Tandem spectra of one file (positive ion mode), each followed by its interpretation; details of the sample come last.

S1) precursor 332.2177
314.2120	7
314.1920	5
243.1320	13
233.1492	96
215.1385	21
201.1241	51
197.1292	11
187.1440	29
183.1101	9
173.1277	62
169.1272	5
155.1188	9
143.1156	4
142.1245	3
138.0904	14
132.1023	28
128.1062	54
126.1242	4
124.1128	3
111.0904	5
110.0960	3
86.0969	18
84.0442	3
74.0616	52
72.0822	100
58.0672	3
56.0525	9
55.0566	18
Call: Composition C15H30N3O5+; not identified further. Estimated probability 1.00. Retention 466 s.
Peaks: m/z 86.0969 C5H12N+; m/z 128.1062 C7H14NO+; m/z 132.1023 C6H14NO2+; m/z 155.1188 C8H15N2O+ loss of C7H15NO4; m/z 173.1277 C8H17N2O2+ loss of C7H13NO3; m/z 187.1440 C9H19N2O2+ loss of C6H11NO3; m/z 197.1292 C10H17N2O2+ loss of C5H13NO3; m/z 201.1241 C9H17N2O3+ loss of C6H13NO2; m/z 215.1385 C10H19N2O3+ loss of C5H11NO2; m/z 233.1492 C10H21N2O4+ loss of C5H9NO

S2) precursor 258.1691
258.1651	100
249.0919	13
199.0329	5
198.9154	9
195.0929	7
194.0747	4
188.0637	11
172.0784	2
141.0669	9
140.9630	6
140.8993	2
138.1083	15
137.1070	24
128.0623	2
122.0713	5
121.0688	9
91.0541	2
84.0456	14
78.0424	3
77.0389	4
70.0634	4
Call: By mass alone: 137.1070 C8H13N2+. No formula scored well. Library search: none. Retention 467 s.

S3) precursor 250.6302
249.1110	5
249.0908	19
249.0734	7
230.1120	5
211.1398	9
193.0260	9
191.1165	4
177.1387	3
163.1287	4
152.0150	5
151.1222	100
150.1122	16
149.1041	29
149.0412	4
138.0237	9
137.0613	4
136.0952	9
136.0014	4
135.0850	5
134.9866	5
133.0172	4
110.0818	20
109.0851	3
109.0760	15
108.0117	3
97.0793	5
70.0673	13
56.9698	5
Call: No formula scored well. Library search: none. Retention 467 s.

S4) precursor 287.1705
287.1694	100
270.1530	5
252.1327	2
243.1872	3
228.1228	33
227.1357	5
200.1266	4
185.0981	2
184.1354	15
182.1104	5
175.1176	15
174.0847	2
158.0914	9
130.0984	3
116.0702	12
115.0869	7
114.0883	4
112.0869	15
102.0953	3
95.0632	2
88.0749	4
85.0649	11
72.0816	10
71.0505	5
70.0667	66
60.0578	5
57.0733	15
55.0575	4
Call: By mass alone: 116.0702 C5H10NO2+, 115.0869 C5H11N2O+, 88.0749 C4H10NO+, 72.0816 C4H10N+. No formula scored well. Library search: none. Retention 469 s.

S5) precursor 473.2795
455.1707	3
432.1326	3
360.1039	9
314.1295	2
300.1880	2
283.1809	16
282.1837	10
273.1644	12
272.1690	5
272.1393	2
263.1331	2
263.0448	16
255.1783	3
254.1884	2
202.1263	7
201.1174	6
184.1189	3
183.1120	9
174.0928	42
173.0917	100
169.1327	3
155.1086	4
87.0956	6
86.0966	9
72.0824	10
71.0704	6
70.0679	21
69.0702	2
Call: Ion C21H38N5O7+, likely [M+H]+ of C21H37N5O7; structure open. What was isolated is the M+1 isotope of that ion. Estimated probability 0.86. Retention 469 s.

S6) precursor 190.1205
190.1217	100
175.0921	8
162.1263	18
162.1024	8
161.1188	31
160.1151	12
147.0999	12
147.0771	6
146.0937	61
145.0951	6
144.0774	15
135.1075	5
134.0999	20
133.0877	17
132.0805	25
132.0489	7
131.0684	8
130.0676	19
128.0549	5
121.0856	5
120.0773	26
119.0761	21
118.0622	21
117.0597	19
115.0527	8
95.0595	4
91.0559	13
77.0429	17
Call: Precursor loses CO to 162.1263. By mass alone: 162.1024 C9H12N3+, 132.0805 C9H10N+, 121.0856 C5H13O3+. No formula scored well. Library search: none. Retention 470 s.

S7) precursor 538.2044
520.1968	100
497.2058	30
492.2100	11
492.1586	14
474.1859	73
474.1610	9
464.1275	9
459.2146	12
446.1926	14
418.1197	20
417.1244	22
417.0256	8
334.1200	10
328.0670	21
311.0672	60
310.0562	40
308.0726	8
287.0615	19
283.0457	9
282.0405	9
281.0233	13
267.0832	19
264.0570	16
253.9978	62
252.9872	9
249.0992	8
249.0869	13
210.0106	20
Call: Precursor loses H2O to 520.1968. Candidate ion formulas, none certain: C29H31F2N3O3P+ 0.25. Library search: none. Retention 471 s.

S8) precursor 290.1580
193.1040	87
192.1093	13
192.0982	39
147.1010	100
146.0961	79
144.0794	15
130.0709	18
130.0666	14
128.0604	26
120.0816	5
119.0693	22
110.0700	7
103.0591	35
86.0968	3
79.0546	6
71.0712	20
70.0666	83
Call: By mass alone: 146.0961 C10H12N+, 120.0816 C8H10N+, 79.0546 C6H7+. No formula scored well. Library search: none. Retention 472 s.

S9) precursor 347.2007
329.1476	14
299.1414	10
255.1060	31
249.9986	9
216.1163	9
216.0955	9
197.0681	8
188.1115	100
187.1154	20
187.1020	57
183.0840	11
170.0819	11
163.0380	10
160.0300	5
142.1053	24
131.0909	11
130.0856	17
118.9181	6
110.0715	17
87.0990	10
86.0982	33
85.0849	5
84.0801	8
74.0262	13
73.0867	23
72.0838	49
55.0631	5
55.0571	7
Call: Best ion formula, uncertain: C15H28N3O6+. What was isolated is the M+1 isotope of that ion. Retention 472 s.

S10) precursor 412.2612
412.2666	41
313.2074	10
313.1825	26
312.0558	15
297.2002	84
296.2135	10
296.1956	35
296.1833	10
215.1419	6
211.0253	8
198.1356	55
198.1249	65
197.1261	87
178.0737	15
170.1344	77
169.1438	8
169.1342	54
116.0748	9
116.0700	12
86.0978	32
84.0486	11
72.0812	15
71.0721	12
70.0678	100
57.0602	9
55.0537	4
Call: Best ion formula, uncertain: C20H35N4O5+. What was isolated is the M+1 isotope of that ion. Retention 472 s.

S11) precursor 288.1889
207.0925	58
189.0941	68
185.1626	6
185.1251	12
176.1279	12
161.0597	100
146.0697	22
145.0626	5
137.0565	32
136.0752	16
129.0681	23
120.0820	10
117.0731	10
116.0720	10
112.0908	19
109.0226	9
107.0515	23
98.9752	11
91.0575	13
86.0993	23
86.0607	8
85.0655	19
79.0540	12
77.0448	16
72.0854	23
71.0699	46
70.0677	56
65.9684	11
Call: Best ion formula, uncertain: C13H26N3O4+. This spectrum alone may not be enough to confirm it. Some main peaks are unassigned, so the spectrum may be mixed. Retention 473 s.

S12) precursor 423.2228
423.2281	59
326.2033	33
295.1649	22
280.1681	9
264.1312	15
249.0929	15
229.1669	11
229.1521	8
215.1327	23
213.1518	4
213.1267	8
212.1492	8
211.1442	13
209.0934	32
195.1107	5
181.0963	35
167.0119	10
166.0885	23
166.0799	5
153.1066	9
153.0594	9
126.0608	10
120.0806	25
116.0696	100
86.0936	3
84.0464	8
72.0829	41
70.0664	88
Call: Ion C20H31N4O6+, likely [M+H]+ of C20H30N4O6; structure open. Estimated probability 0.78. Retention 474 s.
Peaks: m/z 120.0806 C8H10N+; m/z 181.0963 C9H13N2O2+; m/z 209.0934 C10H13N2O3+; m/z 211.1442 C11H19N2O2+; m/z 229.1669 C10H21N4O2+ loss of C10H10O4; m/z 249.0929 C17H13O2+ loss of C3H18N4O4; m/z 295.1649 C15H23N2O4+ loss of C5H8N2O2; m/z 423.2281 C20H31N4O6+ (precursor)
Possible structures for C20H30N4O6 [M+H]+ (probability): CC(C)C(NC(=O)C1CCCN1C(=O)C1CCC(=O)N1)C(=O)N1CCCC1C(=O)O (in silico) 9%; CC(C)C(NC(=O)C1CCCN1C(=O)C1CCCN1C(=O)C1CCC(=O)N1)C(=O)O (in silico) 3%; none of these 88%

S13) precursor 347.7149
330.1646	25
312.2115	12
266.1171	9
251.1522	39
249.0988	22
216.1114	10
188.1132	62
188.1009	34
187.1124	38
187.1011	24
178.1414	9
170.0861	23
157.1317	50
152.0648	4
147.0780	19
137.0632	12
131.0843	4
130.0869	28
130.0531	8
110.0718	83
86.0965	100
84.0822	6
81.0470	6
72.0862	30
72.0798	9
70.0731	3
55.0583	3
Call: By mass alone: 130.0869 C6H12NO2+, 86.0965 C5H12N+, 72.0798 C4H10N+. No formula scored well. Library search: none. Retention 475 s.

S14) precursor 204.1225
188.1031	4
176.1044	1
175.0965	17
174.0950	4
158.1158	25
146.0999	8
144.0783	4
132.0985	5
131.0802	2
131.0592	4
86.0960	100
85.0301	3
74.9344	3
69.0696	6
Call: Best ion formula, uncertain: C9H18NO4+. Another ion of the same compound would help confirm this. Estimated probability 0.73. Retention 477 s.
Peaks: m/z 69.0696 C5H9+ loss of C4H9NO4; m/z 86.0960 C5H12N+ loss of C4H6O4; m/z 175.0965 C8H15O4+ loss of CH3N

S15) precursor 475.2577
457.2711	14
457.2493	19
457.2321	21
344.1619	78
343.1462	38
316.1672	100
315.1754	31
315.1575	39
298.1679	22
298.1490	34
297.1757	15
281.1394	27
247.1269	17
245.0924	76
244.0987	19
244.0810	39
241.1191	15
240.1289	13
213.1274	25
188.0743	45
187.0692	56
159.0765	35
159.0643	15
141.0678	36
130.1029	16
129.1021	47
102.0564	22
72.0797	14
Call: Ion C20H36N5O8+, likely [M+H]+ of C20H35N5O8; structure open. What was isolated is the M+1 isotope of that ion. Estimated probability 0.89. Retention 477 s.

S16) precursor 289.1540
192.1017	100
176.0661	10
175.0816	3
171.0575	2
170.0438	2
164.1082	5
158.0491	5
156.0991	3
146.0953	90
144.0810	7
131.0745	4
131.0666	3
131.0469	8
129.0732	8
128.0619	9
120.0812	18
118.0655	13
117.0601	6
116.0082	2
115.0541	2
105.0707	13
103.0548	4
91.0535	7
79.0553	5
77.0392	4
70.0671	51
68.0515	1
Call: Ion C16H21N2O3+, likely [M+H]+ of C16H20N2O3; structure open. Class: Carboxylic acids and derivatives. A better scan would help confirm this. Estimated probability 0.81. Retention 478 s.
Peaks: m/z 77.0392 C6H5+; m/z 79.0553 C6H7+; m/z 91.0535 C7H7+ loss of C9H14N2O3; m/z 103.0548 C8H7+ loss of C8H14N2O3; m/z 105.0707 C8H9+ loss of C8H12N2O3; m/z 118.0655 C8H8N+ loss of C8H13NO3; m/z 120.0812 C8H10N+ loss of C8H11NO3; m/z 144.0810 C10H10N+ loss of C6H11NO3; m/z 164.1082 C10H14NO+ loss of C6H7NO2; m/z 192.1017 C11H14NO2+ loss of C5H7NO

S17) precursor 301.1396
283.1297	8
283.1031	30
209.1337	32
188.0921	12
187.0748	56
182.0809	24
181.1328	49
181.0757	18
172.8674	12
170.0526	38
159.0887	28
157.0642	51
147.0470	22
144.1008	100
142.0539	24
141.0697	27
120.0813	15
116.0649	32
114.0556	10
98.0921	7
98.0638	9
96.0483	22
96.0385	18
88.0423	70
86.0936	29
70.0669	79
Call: By mass alone: 120.0813 C8H10N+, 114.0556 C5H8NO2+. No formula scored well. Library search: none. Retention 478 s.

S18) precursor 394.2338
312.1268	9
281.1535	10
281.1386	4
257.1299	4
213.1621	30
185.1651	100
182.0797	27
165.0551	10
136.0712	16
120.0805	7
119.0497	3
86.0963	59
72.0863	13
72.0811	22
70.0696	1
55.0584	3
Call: Tentatively Leu-Val-Tyr, CC(C)CC(N)C(=O)NC(C(=O)NC(Cc1ccc(O)cc1)C(=O)O)C(C)C or a related isomer (C20H31N3O5, [M+H]+). Class: Polypeptides. Estimated probability 0.52. Retention 478 s.
Peaks: m/z 72.0811 C4H10N+; m/z 86.0963 C5H12N+; m/z 120.0805 C8H10N+; m/z 136.0712 C3H10N3O3+; m/z 165.0551 C9H9O3+; m/z 185.1651 C10H21N2O+; m/z 281.1386 C15H21O5+ loss of C5H11N3; m/z 281.1535 C19H21O2+ loss of CH11N3O3
Possible structures for C20H31N3O5 [M+H]+ (probability): Leu-Val-Tyr, CC(C)CC(N)C(=O)NC(C(=O)NC(Cc1ccc(O)cc1)C(=O)O)C(C)C 41%; Ile-Val-Tyr, CCC(C)C(N)C(=O)NC(C(=O)NC(Cc1ccc(O)cc1)C(=O)O)C(C)C 12%; none of these 47%

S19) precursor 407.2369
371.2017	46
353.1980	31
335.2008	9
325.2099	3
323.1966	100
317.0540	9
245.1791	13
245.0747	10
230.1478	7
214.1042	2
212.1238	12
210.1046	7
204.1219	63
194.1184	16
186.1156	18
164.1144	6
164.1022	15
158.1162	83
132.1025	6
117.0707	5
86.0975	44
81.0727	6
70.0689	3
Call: Best ion formula, uncertain: C18H35N2O8+. Another ion of the same compound would help confirm this. Retention 479 s.

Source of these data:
Source given for the study: vinegar
Acquired on: Agilent 5977B,  TripleTOF5600
Material: commercial vinegar
Study: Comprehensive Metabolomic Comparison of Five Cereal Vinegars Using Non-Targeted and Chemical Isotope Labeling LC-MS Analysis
